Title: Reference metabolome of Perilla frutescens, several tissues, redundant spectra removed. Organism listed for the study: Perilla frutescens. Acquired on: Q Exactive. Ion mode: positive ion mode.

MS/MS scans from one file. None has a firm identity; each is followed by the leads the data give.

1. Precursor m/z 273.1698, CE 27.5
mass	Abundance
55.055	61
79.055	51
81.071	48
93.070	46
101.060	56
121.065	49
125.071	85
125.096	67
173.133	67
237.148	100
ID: Likely formula C14H24O5 ([M+H]+, ion C14H25O5+).
Fragment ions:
- 237.148 C14H21O3+ (2 H2O lost)
- 173.133 C13H17+
- 125.096 C8H13O+
- 121.065 C8H9O+
- 101.060 C5H9O2+
- 93.070 C7H9+
- 81.071 C6H9+
- 79.055 C6H7+
- 55.055 C4H7+

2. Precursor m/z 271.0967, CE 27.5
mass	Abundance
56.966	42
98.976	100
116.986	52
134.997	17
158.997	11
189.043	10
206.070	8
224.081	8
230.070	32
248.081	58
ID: Likely calcium adduct ion: CaC10H19N2O4+.

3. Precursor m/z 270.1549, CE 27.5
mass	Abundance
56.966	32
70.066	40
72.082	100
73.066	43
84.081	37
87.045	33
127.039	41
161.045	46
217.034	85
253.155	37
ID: Unknown.

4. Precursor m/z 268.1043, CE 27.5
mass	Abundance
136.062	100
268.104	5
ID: [M+H]+ of C10H13N5O4, probably Adenosine, Nc1ncnc2c1ncn2C1OC(CO)C(O)C1O.
Possible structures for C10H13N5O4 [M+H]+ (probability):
- Adenosine, Nc1ncnc2c1ncn2C1OC(CO)C(O)C1O: 0.84
- none of these: 0.16
Fragment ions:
- 268.104 C10H14N5O4+ (precursor)
- 136.062 C5H6N5+ protonated adenine

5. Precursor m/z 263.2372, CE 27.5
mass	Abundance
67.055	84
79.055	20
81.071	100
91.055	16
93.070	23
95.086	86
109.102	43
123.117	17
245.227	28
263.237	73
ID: Ion formula C18H31O+; adduct and structure open. Class: Fatty Acyls.
Fragment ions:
- 263.237 C18H31O+ (precursor)
- 245.227 C18H29+ (H2O lost)
- 123.117 C9H15+
- 109.102 C8H13+
- 95.086 C7H11+
- 93.070 C7H9+
- 91.055 C7H7+
- 81.071 C6H9+
- 79.055 C6H7+
- 67.055 C5H7+

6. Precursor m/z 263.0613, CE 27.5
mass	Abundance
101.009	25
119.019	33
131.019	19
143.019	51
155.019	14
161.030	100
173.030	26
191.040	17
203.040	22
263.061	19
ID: Mass differences fit C2H4O2 to 203.040, C5H8O4 to 131.019, C6H10O5 to 101.009.

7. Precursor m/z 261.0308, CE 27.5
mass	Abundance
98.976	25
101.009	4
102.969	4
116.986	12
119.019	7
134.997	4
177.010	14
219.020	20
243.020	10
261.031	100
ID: Mass differences fit H2O to 243.020, C2H2O to 219.020.

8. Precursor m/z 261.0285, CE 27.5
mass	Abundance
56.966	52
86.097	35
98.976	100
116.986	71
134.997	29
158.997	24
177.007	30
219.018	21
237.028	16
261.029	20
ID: Likely calcium adduct ion: CaC8H13O7+.

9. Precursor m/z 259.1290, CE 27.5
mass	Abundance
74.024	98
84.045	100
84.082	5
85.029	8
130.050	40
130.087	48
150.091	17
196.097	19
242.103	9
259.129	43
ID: Likely formula C11H18N2O5 ([M+H]+, ion C11H19N2O5+). Class: Carboxylic acids and derivatives.
Possible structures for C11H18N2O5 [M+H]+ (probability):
- C=C(C)CC(NC(=O)CCC(N)C(=O)O)C(=O)O (in silico): 0.12
- none of these: 0.88
Fragment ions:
- 259.129 C11H19N2O5+ (precursor)
- 242.103 C11H16NO5+ (NH3 lost)
- 196.097 C10H14NO3+ (CH5NO2 lost)
- 150.091 C9H12NO+
- 130.087 C6H12NO2+
- 130.050 C5H8NO3+
- 85.029 C4H5O2+
- 84.082 C5H10N+
- 84.045 C4H6NO+
- 74.024 C2H4NO2+

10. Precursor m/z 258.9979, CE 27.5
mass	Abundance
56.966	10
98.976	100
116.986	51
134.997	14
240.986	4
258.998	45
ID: Likely inorganic or metal-containing ion.

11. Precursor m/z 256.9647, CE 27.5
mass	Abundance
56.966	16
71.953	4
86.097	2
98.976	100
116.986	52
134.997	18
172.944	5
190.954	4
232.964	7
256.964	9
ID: Likely inorganic or metal-containing ion.

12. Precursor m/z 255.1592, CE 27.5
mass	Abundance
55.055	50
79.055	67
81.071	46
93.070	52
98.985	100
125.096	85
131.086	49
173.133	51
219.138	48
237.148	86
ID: Ion formula C14H23O4+; adduct and structure open.
Fragment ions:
- 237.148 C14H21O3+ (H2O lost)
- 219.138 C14H19O2+ (2 H2O lost)
- 173.133 C13H17+ (CH6O4 lost)
- 131.086 C10H11+
- 125.096 C8H13O+
- 93.070 C7H9+
- 81.071 C6H9+
- 79.055 C6H7+
- 55.055 C4H7+

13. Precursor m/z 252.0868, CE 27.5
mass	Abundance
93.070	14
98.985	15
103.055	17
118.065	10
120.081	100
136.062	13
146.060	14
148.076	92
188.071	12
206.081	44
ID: Tentative composition C12H14NO5+. This spectrum alone may not be enough to confirm it.
Possible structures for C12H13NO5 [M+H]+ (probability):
- n-carboxyacetyl-d-phenylalanine, O=C(O)CC(=O)NC(Cc1ccccc1)C(=O)O: 0.50
- none of these: 0.50
Fragment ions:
- 206.081 C11H12NO3+ (CH2O2 lost)
- 188.071 C11H10NO2+ (CH2O2 + H2O lost)
- 148.076 C9H10NO+
- 146.060 C9H8NO+
- 120.081 C8H10N+
- 118.065 C8H8N+
- 103.055 C8H7+
- 93.070 C7H9+

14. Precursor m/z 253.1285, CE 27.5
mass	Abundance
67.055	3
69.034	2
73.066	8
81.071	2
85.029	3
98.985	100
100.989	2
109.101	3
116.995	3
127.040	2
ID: Tentative composition C10H21O7+. This spectrum alone may not be enough to confirm it. Much of the strong signal is not assigned to this ion.

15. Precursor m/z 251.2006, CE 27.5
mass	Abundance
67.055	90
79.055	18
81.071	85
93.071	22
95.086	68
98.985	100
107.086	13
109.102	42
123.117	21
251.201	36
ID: Ion formula C16H27O2+; adduct and structure open.
Fragment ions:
- 251.201 C16H27O2+ (precursor)
- 123.117 C9H15+
- 109.102 C8H13+
- 107.086 C8H11+
- 95.086 C7H11+
- 93.071 C7H9+
- 81.071 C6H9+
- 79.055 C6H7+
- 67.055 C5H7+

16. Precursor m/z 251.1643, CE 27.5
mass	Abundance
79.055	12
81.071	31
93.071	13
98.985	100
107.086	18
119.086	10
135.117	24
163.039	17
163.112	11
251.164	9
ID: Ion formula C15H23O3+; adduct and structure open.
Fragment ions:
- 251.164 C15H23O3+ (precursor)
- 163.112 C11H15O+ (C4H8O2 lost)
- 135.117 C10H15+
- 119.086 C9H11+
- 107.086 C8H11+
- 93.071 C7H9+
- 81.071 C6H9+
- 79.055 C6H7+

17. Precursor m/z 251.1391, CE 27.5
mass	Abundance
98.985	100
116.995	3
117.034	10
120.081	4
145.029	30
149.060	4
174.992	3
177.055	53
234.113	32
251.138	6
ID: Ion formula C13H19N2O3+; adduct and structure open. Much of the strong signal is not assigned to this ion.

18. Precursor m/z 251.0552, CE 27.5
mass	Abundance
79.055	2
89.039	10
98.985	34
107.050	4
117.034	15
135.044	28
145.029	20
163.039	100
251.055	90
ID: Likely formula C12H10O6 ([M+H]+, ion C12H11O6+).
Possible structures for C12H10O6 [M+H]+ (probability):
- O=C(C=Cc1ccc(O)c(O)c1)C=C(O)C(=O)O: 0.21
- none of these: 0.79
Fragment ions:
- 251.055 C12H11O6+ (precursor)
- 163.039 C9H7O3+ (C3H4O3 lost)
- 145.029 C9H5O2+
- 135.044 C8H7O2+
- 117.034 C8H5O+
- 107.050 C7H7O+
- 89.039 C7H5+

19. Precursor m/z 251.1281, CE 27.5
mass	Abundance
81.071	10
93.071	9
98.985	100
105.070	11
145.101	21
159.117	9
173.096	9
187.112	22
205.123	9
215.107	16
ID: Ion formula C14H19O4+; adduct and structure open. Much of the strong signal is not assigned to this ion.

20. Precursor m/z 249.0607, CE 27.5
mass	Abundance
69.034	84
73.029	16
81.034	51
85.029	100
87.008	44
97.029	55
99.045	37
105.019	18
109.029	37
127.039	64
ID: [M+H-H2O]+ of C9H14O9; a weak lead is O=C(O)CC(=O)OCC1OC(O)C(O)C(O)C1O or something close to it.
Possible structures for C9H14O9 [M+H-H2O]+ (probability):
- O=C(O)CC(=O)OCC1OC(O)C(O)C(O)C1O: 0.52
- O=CC(O)C(O)C(O)C(O)COC(=O)CC(=O)O: 0.04
- none of these: 0.44
Fragment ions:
- 127.039 C6H7O3+
- 109.029 C6H5O2+
- 105.019 C3H5O4+
- 99.045 C5H7O2+
- 97.029 C5H5O2+
- 87.008 C3H3O3+
- 85.029 C4H5O2+
- 81.034 C5H5O+
- 73.029 C3H5O2+
- 69.034 C4H5O+

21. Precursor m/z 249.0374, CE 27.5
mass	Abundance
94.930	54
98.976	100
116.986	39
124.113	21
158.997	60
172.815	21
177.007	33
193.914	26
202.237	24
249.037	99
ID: Likely inorganic or metal-containing ion.

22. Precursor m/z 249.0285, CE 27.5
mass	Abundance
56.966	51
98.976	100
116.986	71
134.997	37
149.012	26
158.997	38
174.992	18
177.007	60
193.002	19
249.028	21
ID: Likely calcium adduct ion: CaC7H13O7+.

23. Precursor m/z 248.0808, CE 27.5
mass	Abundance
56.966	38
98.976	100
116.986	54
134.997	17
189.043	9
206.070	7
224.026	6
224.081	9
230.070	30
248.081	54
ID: Likely calcium adduct ion: CaC8H18NO5+.

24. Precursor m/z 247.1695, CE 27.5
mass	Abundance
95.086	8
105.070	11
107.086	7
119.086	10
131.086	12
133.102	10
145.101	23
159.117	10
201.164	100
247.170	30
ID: Likely formula C16H22O2 ([M+H]+, ion C16H23O2+).
Fragment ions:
- 247.170 C16H23O2+ (precursor)
- 201.164 C15H21+ (CH2O2 lost)
- 159.117 C12H15+ (C4H8O2 lost)
- 145.101 C11H13+
- 133.102 C10H13+
- 131.086 C10H11+
- 119.086 C9H11+
- 107.086 C8H11+
- 105.070 C8H9+
- 95.086 C7H11+

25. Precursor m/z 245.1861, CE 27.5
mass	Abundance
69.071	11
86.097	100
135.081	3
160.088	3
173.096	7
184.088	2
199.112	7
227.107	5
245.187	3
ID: [M+H]+ of C12H24N2O3; a weak lead is H-Leu-Ile-OH, CCC(C)C(NC(=O)C(N)CC(C)C)C(=O)O or something close to it. Class: Carboxylic acids and derivatives.
Fragment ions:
- 245.187 C12H25N2O3+ (precursor)
- 86.097 C5H12N+
- 69.071 C5H9+

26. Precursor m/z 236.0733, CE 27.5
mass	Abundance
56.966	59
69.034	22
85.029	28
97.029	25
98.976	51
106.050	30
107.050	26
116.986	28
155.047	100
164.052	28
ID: By mass alone: 107.050 C7H7O+, 106.050 C3H8NO3+, 97.029 C5H5O2+.

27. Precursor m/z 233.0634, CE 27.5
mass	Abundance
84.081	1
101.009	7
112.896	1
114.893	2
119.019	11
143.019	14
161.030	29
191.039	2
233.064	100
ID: Tentative composition C7H14NaO7+. This spectrum alone may not be enough to confirm it.

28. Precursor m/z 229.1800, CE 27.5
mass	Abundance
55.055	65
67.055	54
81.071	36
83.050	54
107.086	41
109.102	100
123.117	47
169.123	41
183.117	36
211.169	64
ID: Likely formula C13H24O3 ([M+H]+, ion C13H25O3+).
Fragment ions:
- 211.169 C13H23O2+ (H2O lost)
- 169.123 C10H17O2+ (C3H8O lost)
- 123.117 C9H15+
- 109.102 C8H13+
- 107.086 C8H11+
- 83.050 C5H7O+
- 81.071 C6H9+
- 67.055 C5H7+
- 55.055 C4H7+

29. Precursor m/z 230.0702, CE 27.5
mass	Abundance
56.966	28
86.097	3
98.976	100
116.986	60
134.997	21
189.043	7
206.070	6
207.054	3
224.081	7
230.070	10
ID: Likely calcium adduct ion: CaC8H16NO4+.

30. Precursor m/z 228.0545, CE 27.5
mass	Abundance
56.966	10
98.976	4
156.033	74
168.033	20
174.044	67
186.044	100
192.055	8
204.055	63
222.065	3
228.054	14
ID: Likely calcium adduct ion: CaC8H14NO4+.

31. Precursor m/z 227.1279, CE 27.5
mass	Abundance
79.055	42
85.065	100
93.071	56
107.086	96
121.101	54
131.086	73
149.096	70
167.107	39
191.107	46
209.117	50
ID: [M+H]+ of C12H18O4, probably 12-hydroxyjasmonic acid, O=C(O)CC1CCC(=O)C1CC=CCCO. Class: Fatty Acyls.
Possible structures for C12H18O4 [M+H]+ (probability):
- 12-hydroxyjasmonic acid, O=C(O)CC1CCC(=O)C1CC=CCCO: 0.85
- 5-[2-(5-acetyloxolan-2-yl)ethyl]oxolan-2-one, CC(=O)C1CCC(CCC2CCC(=O)O2)O1: 0.03
- none of these: 0.12
Fragment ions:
- 209.117 C12H17O3+ (H2O lost)
- 191.107 C12H15O2+ (2 H2O lost)
- 167.107 C10H15O2+ (C2H4O2 lost)
- 149.096 C10H13O+ (C2H6O3 lost)
- 131.086 C10H11+ (C2H8O4 lost)
- 121.101 C9H13+
- 107.086 C8H11+
- 93.071 C7H9+
- 85.065 C5H9O+
- 79.055 C6H7+

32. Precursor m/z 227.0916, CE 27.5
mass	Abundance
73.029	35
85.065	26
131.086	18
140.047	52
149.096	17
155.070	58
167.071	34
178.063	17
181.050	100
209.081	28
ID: [M+H]+ of C11H14O5; best candidate, uncertain: COc1cc(C(=O)CCO)cc(OC)c1O. Class: Organooxygen compounds.
Possible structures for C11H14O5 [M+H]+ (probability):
- COc1cc(C(=O)CCO)cc(OC)c1O: 0.63
- none of these: 0.37
Fragment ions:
- 209.081 C11H13O4+ (H2O lost)
- 181.050 C9H9O4+ (C2H6O lost)
- 178.063 C10H10O3+•
- 167.071 C9H11O3+ (C2H4O2 lost)
- 155.070 C8H11O3+ (C3H4O2 lost)
- 149.096 C10H13O+ (CH2O4 lost)
- 140.047 C7H8O3+•
- 131.086 C10H11+ (CH4O5 lost)
- 85.065 C5H9O+
- 73.029 C3H5O2+

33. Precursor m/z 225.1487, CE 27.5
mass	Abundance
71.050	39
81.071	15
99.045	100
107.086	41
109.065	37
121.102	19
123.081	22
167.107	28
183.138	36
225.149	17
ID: Likely formula C13H20O3 ([M+H]+, ion C13H21O3+).
Fragment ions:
- 225.149 C13H21O3+ (precursor)
- 183.138 C11H19O2+ (C2H2O lost)
- 167.107 C10H15O2+ (C3H6O lost)
- 123.081 C8H11O+
- 121.102 C9H13+
- 109.065 C7H9O+
- 107.086 C8H11+
- 99.045 C5H7O2+
- 81.071 C6H9+
- 71.050 C4H7O+

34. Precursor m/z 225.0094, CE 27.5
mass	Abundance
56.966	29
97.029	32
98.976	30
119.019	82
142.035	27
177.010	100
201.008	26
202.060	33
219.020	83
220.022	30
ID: No annotation.
